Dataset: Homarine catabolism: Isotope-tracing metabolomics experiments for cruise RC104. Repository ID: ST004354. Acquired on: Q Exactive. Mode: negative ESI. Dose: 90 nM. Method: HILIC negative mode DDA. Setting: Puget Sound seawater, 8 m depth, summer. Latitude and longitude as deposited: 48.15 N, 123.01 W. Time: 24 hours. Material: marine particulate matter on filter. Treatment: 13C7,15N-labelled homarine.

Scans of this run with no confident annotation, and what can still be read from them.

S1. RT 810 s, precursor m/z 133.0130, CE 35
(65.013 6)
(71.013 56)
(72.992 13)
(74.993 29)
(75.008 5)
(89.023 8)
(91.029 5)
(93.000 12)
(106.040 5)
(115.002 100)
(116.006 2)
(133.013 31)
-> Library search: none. No confident formula. Losses from the precursor: H2O to 115.002. The spectrum may be mixed.

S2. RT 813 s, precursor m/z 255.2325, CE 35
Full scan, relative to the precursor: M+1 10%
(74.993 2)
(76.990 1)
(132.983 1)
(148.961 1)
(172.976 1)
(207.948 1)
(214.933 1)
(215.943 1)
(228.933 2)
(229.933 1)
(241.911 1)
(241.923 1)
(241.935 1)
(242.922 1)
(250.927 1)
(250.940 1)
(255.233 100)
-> Ion formula probably C16H31O2-. A better scan would help confirm this.

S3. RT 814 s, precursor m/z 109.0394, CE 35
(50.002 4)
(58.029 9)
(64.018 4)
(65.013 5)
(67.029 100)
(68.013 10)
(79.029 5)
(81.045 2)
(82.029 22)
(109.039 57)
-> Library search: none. No confident formula. Losses from the precursor: HCN to 82.029, C2H2O to 67.029.

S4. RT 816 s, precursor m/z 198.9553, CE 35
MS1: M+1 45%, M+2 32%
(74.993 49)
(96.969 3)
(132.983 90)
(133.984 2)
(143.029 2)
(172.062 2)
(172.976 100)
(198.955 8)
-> Reads as inorganic or metal-containing ion. Confidence 0.80.

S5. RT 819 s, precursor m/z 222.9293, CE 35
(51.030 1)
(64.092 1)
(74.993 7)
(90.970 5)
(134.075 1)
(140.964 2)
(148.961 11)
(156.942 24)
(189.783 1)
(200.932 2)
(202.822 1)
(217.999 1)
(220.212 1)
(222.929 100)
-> Reads as inorganic or metal-containing ion. Confidence 0.80.

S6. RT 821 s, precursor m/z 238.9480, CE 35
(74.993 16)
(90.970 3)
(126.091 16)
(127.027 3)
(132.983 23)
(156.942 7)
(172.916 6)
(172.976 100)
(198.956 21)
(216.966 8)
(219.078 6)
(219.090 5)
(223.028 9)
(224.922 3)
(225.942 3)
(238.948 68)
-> Reads as inorganic or metal-containing ion. Confidence 0.80.

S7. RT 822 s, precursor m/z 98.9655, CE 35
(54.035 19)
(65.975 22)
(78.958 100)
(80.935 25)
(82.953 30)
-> Reads as inorganic or metal-containing ion. Confidence 0.65.

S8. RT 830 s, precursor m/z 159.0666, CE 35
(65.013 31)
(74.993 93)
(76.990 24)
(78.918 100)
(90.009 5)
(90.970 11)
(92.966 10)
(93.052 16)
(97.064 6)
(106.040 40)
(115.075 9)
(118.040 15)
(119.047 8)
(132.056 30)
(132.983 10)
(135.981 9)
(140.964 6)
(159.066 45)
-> Ion formula probably C8H7N4-. This spectrum alone may not be enough to confirm it. Some main peaks are unassigned, so the spectrum may be mixed.

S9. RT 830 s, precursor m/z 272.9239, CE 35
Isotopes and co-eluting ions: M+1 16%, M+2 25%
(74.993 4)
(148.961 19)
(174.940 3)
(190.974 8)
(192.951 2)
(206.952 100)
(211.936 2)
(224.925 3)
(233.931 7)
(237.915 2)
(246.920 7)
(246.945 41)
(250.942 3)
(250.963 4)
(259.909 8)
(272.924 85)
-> Reads as inorganic or metal-containing ion. Confidence 0.80.

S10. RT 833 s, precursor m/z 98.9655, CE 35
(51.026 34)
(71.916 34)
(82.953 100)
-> Reads as inorganic or metal-containing ion. A better scan would help confirm this. Confidence 0.78.

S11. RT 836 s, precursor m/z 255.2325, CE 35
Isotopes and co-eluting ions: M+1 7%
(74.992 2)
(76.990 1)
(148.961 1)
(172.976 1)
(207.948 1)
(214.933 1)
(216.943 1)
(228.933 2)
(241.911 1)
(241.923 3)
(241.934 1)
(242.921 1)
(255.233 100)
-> Ion formula probably C16H31O2-.

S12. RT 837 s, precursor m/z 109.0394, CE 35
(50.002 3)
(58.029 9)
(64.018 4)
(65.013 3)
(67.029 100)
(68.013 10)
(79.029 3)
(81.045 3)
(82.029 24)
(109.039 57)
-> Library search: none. No confident formula. Losses from the precursor: HCN to 82.029, C2H2O to 67.029.

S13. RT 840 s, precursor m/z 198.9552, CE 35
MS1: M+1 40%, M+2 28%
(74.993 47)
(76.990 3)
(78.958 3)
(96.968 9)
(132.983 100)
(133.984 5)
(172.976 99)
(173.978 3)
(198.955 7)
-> Reads as inorganic or metal-containing ion. Confidence 0.80.

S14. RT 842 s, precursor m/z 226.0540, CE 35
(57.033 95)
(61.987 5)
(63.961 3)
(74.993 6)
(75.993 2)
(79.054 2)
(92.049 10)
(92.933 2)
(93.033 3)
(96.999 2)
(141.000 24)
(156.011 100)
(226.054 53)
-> Composition C10H12NO3S-; not identified further.

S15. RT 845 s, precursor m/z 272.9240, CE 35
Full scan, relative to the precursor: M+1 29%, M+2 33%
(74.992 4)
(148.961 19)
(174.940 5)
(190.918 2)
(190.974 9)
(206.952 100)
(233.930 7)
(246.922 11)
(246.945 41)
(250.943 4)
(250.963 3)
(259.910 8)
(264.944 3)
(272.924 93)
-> Reads as inorganic or metal-containing ion. Confidence 0.80.

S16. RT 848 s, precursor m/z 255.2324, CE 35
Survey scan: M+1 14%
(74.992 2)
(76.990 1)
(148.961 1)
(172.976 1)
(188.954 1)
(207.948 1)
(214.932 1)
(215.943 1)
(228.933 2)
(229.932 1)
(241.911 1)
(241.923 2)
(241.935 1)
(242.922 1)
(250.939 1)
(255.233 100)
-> Ion formula probably C16H31O2-.

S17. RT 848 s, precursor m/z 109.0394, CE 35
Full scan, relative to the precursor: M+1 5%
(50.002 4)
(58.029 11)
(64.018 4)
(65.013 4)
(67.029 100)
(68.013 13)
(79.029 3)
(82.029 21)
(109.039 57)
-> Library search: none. No confident formula. Losses from the precursor: HCN to 82.029, C2H2O to 67.029.

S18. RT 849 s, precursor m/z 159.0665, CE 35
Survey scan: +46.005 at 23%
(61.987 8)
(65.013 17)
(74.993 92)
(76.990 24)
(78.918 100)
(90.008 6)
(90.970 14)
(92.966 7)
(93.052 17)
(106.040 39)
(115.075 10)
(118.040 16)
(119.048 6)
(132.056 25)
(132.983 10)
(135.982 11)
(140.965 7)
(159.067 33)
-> Ion formula probably C8H7N4-. This spectrum alone may not be enough to confirm it. Some main peaks are unassigned, so the spectrum may be mixed.

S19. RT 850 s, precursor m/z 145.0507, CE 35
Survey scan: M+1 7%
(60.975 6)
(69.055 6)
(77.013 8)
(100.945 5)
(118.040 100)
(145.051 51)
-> Ion formula probably C6H9O4-. Some main peaks are unassigned, so the spectrum may be mixed.

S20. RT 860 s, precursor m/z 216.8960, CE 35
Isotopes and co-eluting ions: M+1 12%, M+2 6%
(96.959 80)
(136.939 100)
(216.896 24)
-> Reads as inorganic or metal-containing ion. Confidence 0.80.

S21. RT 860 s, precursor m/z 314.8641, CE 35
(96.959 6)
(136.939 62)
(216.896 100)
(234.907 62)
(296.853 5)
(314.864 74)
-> Reads as inorganic or metal-containing ion. Confidence 0.80.

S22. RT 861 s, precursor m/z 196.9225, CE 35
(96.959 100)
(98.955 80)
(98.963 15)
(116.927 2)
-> Reads as inorganic or metal-containing ion. Confidence 0.80.

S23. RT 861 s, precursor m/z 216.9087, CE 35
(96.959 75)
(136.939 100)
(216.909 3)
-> Reads as inorganic or metal-containing ion. Confidence 0.80. The spectrum may be mixed.

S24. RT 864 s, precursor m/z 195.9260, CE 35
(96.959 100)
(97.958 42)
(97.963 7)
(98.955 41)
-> Reads as inorganic or metal-containing ion. Confidence 0.80.

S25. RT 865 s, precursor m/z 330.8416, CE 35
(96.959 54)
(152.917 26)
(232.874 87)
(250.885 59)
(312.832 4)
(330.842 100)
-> Reads as inorganic or metal-containing ion. Confidence 0.80.
